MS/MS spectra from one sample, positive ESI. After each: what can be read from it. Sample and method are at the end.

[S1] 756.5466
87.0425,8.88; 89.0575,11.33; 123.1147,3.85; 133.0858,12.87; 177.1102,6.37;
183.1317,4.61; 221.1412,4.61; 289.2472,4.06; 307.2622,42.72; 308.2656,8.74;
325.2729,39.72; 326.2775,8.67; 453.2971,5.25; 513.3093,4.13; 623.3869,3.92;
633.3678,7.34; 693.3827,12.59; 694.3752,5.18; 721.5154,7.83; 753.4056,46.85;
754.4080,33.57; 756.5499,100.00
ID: Not annotated. Retention 400 s.

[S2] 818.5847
89.0587,5.35 C4H9O2+; 133.0843,7.31; 177.1116,2.63; 255.2311,100.00 C16H31O2+; 256.2347,15.47;
257.2374,1.47; 299.2569,1.99; 801.5590,5.51 C40H81O15+ loss of NH3; 802.5576,2.26; 818.5854,78.61 precursor
ID: Likely CCCCCCCCCCCCCC(=O)OCCOCCOCCOCCOCCOCCOCCOCCOCCOCCOCCOCCOCCO or a close isomer (C40H80O15, [M+NH4]+). Likely class: Fatty Acyls. Retention 409 s.
Possible structures for C40H80O15 [M+NH4]+ (probability): CCCCCCCCCCCCCC(=O)OCCOCCOCCOCCOCCOCCOCCOCCOCCOCCOCCOCCOCCO (0.78); other (0.22)

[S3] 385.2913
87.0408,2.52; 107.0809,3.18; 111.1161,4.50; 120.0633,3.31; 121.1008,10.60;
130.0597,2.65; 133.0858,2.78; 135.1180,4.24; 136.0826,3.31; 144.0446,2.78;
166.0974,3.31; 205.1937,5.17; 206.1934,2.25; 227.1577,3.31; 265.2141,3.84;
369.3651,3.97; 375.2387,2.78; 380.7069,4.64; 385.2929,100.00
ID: Best ion formula, uncertain: C20H42NaO5+. This ion alone may not settle the call. Retention 399 s.

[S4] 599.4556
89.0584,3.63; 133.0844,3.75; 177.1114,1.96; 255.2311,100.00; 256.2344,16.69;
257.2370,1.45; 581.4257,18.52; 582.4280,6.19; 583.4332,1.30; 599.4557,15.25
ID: Best ion formula, uncertain: C31H65O10+. What was isolated is the M+2 isotope of that ion. Retention 414 s.

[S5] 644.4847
89.0584,4.62; 133.0845,4.34; 177.1111,1.71; 255.2313,100.00 C16H31O2+; 256.2346,17.22;
257.2370,1.53; 625.4529,10.29; 626.4551,2.94; 642.4794,38.87; 644.4862,3.10
ID: Best ion formula, uncertain: C34H71KNO7+. This ion alone may not settle the call. Retention 414 s.

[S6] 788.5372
80.0526,5.04; 87.0418,27.59; 89.0576,7.93; 131.0673,6.68; 133.0849,10.46 C6H13O3+;
147.1179,5.92; 173.1406,5.79; 184.0746,8.31 C12H10NO+; 197.1330,6.55 C15H17+; 221.1472,6.05;
227.1999,100.00 C14H27O2+; 228.2030,9.45; 285.8293,6.68; 416.7870,6.17; 433.1164,5.54 C14H25O15+;
489.3293,5.92; 723.3925,5.54; 729.4201,6.42; 770.4861,5.42; 785.3710,5.16;
785.5002,7.56; 788.5392,73.19 precursor
ID: Tentatively CCCCCCCCCCCC(=O)OCCOCCOCCOCCOCCOCCOCCOCCOCCOCCOCCOCCOC(C)=O or a related isomer (C38H74O15, [M+NH4]+). Likely class: Fatty Acyls. A better scan would help confirm this. Retention 401 s.
Possible structures for C38H74O15 [M+NH4]+ (probability): CCCCCCCCCCCC(=O)OCCOCCOCCOCCOCCOCCOCCOCCOCCOCCOCCOCCOC(C)=O (0.66); CCCCCCCCCCCC(=O)OCCOCCOCCOCCOCCOCCOCCOCCOCCOCCOCCOCCC(=O)OC (0.04); other (0.30)

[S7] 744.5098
87.0430,22.42 C4H7O2+; 89.0583,4.04; 95.0881,2.59; 99.0815,2.44; 136.1198,3.74;
158.0574,2.52; 165.0894,4.58; 227.1996,100.00 C14H27O2+; 228.2029,14.72; 275.2299,2.52;
311.2769,2.44; 326.2819,3.74; 402.7659,2.44; 419.7656,3.66; 421.2271,2.75;
553.2731,2.75; 580.9519,3.05; 621.5173,2.59; 674.9207,2.75; 702.7538,2.75;
741.3677,3.81; 744.5062,45.78 precursor
ID: Best ion formula, uncertain: C36H74NO14+. A better scan would help confirm this. Retention 402 s.

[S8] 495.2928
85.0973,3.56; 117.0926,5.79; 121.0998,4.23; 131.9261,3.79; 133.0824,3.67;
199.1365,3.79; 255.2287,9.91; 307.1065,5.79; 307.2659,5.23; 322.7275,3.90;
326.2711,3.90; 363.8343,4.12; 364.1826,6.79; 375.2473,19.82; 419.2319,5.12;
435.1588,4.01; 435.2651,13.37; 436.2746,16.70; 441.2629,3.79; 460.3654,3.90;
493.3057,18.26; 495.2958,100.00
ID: No confident match or formula. Retention 403 s.

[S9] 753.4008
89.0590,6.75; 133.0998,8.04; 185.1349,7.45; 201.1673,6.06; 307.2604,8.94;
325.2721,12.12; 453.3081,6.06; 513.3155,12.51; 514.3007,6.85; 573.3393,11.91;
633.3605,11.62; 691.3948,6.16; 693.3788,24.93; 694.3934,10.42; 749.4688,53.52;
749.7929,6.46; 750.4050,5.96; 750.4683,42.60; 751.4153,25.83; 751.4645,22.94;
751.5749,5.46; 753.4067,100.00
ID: Precursor loses C2H4O2 to 693.3788, C6H12O6 to 573.3393. Small ions: 89.0590 C4H9O2+. Retention 403 s.

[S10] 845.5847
87.0433,2.08; 89.0575,4.71; 123.1160,1.23; 133.0854,9.75 C6H13O3+; 177.1083,2.85;
178.1127,1.19; 211.2048,1.25; 221.1546,1.25; 242.1919,1.53; 255.1924,2.46;
255.2321,100.00 C16H31O2+; 256.2347,21.59; 265.1595,1.55; 299.2590,1.44; 325.2786,1.59;
353.2145,1.23; 387.3028,1.25; 397.2441,1.40; 841.5219,1.89; 842.5408,1.70;
843.5514,2.72; 845.5872,23.35 precursor
ID: Tentatively CCCCCCCCCCCCCC(=O)OCCOCCOCCOCCOCCOCCOCCOCCOCCOCCOCCOCCOCCOCCO or a related isomer (C42H84O16, [M+H]+). Retention 408 s.
Possible structures for C42H84O16 [M+H]+ (probability): CCCCCCCCCCCCCC(=O)OCCOCCOCCOCCOCCOCCOCCOCCOCCOCCOCCOCCOCCOCCO (0.61); other (0.39)

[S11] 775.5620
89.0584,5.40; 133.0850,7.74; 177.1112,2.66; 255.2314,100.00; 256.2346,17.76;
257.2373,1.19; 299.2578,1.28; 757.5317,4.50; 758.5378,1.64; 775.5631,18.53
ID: Best ion formula, uncertain: C39H81O14+. What was isolated is the M+2 isotope of that ion. Retention 409 s.

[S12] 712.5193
89.0594,18.79 C4H9O2+; 133.0842,12.37; 135.1176,4.84; 137.1322,6.86 C10H17+; 155.1011,4.50;
165.1643,6.75 C12H21+; 177.1146,11.14 C11H15NO+•; 183.1376,16.87 C11H19O2+; 199.1335,17.43 C11H19O3+; 227.1995,4.84 C14H27O2+;
255.2247,5.62; 307.2631,60.74 C20H35O2+; 308.2609,12.94; 325.2695,61.77; 326.2706,11.70;
646.2681,4.39; 678.4915,8.10; 695.5059,7.87; 709.3740,6.30; 710.5052,5.06;
710.8375,4.39; 712.5203,100.00 precursor
ID: Best ion formula, uncertain: C36H74NO12+. Retention 401 s.
Possible structures for C36H70O12 [M+NH4]+ (probability): CCCCCCC(O)CC=CCCCCCCCC(=O)OCCOCCOCCOCCOCCOCCOCCOCCOCCO (in silico) (0.16); other (0.84)

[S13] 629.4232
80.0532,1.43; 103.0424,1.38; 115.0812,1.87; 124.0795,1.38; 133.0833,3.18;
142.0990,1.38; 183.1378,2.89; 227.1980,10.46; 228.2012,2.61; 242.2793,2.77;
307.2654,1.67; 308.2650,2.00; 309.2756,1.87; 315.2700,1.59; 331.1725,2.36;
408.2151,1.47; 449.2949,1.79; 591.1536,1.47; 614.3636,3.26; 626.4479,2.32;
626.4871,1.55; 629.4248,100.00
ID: Best ion formula, uncertain: C34H61O10+. A better scan would help confirm this. Retention 403 s.

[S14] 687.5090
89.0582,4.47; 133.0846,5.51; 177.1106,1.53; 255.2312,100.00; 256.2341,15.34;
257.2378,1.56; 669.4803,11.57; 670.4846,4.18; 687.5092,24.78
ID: Best ion formula, uncertain: C35H73O12+. What was isolated is the M+2 isotope of that ion. Retention 412 s.

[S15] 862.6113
87.0426,1.24; 89.0581,5.52; 133.0842,7.84; 177.1105,3.63; 253.2162,1.01;
255.2311,100.00 C16H31O2+; 256.2346,14.51; 257.2379,1.38; 299.2597,1.58; 845.5844,2.07;
846.5842,1.70; 862.6107,40.62 precursor
ID: Likely CCCCCCCCCCCCCC(=O)OCCOCCOCCOCCOCCOCCOCCOCCOCCOCCOCCOCCOCCOCCO or a close isomer (C42H84O16, [M+NH4]+). Retention 408 s.
Possible structures for C42H84O16 [M+NH4]+ (probability): CCCCCCCCCCCCCC(=O)OCCOCCOCCOCCOCCOCCOCCOCCOCCOCCOCCOCCOCCOCCO (0.78); other (0.22)

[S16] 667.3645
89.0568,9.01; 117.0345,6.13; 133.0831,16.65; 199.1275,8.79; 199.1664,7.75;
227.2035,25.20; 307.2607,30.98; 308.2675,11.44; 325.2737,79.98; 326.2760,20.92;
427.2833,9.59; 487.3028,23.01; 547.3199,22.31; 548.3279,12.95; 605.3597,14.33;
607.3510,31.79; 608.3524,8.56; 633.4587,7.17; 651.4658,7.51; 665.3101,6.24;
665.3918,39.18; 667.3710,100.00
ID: Precursor loses C6H12O6 to 487.3028. Retention 401 s.

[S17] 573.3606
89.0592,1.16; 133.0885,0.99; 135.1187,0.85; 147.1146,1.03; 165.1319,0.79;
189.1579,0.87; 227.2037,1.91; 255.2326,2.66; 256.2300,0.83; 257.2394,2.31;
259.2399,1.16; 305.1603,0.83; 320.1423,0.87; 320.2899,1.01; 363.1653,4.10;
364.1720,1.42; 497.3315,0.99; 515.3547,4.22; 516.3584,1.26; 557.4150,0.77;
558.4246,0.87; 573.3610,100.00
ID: Composition C28H54NaO10+; not identified further. A better scan would help confirm this. Retention 414 s.

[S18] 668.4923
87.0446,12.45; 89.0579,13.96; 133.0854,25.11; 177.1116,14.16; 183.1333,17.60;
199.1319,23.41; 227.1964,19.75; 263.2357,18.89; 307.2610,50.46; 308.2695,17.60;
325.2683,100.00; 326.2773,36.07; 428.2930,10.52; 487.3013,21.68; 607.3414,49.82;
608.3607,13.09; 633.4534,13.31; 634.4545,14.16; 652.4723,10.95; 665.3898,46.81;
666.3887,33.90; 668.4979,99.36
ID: Best ion formula, uncertain: C34H70NO11+. This spectrum alone may not be enough to confirm it. Retention 401 s.

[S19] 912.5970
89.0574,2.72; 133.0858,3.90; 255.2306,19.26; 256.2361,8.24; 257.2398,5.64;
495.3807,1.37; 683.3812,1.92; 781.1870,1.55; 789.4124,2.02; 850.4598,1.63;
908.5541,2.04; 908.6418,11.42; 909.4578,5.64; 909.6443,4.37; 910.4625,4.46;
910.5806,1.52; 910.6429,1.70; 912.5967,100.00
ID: Best ion formula, uncertain: C49H87NO12P+. A better scan would help confirm this. Retention 407 s.

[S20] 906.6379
89.0582,6.01; 133.0839,9.20; 134.0910,1.03; 177.1122,2.93; 255.2310,100.00 C16H31O2+;
256.2346,17.15; 257.2378,2.41; 387.3127,1.38; 889.6191,1.65; 890.6117,1.63;
906.6376,40.60 precursor
ID: Likely CCCCCCCCCCCCCC(=O)OCCOCCOCCOCCOCCOCCOCCOCCOCCOCCOCCOCCOCCOCCOCCO or a close isomer (C44H88O17, [M+NH4]+). Retention 407 s.
Possible structures for C44H88O17 [M+NH4]+ (probability): CCCCCCCCCCCCCC(=O)OCCOCCOCCOCCOCCOCCOCCOCCOCCOCCOCCOCCOCCOCCOCCO (0.78); other (0.22)

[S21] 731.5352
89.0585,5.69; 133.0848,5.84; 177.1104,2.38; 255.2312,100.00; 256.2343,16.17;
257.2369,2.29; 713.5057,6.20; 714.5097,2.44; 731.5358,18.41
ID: Best ion formula, uncertain: C37H77O13+. What was isolated is the M+2 isotope of that ion. Retention 413 s.

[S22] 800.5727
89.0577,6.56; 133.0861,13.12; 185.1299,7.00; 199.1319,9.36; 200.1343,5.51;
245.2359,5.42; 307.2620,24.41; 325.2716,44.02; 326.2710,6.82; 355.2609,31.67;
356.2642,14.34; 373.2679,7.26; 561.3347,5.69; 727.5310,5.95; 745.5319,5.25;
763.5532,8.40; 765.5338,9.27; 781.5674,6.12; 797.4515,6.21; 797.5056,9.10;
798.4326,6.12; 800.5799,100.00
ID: Precursor loses H2O + NH3 to 765.5338. Small ions: 133.0861 C6H13O3+. Often a marker: 133.0861 (polyethylene glycol unit); isomers are possible. Retention 399 s.

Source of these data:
Source: Homo sapiens
Instrument: maXis
Study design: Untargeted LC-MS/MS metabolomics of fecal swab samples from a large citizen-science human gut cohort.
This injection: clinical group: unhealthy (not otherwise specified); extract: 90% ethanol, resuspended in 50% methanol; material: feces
Title: AmericanGut3K dataset
Tags: Fecal
MassIVE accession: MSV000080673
